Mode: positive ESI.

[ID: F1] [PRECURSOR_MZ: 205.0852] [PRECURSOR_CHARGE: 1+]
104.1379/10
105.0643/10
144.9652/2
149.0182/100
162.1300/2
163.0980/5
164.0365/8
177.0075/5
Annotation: Tentative composition C12H13O3+. A better scan would help confirm this. Much of the strong signal is not assigned to this ion. tR 24.5 min.

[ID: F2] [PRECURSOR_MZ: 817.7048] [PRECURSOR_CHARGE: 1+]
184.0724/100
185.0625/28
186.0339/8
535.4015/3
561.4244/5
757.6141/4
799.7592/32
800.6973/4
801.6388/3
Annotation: Tentatively the lipid SM 42:1;O2 (C47H95N2O6P, [M+H]+). What was isolated is the M+2 isotope of that ion. Estimated probability 0.63. tR 24.4 min.

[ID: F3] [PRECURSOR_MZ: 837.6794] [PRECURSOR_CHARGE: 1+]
146.9817/11 <C2H5NaO4P+>
614.6229/2
632.6338/2
654.6152/100
778.6078/46 <C44H86NNaO6P+ (loss of C3H9N)>
837.6855/17 <precursor>
Annotation: Probably SM 42:1;O2, C47H95N2O6P, as [M+Na]+. Estimated probability 0.83. tR 24.4 min.

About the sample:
Source: Homo sapiens
Acquired on: LTQ Velos ETD
Study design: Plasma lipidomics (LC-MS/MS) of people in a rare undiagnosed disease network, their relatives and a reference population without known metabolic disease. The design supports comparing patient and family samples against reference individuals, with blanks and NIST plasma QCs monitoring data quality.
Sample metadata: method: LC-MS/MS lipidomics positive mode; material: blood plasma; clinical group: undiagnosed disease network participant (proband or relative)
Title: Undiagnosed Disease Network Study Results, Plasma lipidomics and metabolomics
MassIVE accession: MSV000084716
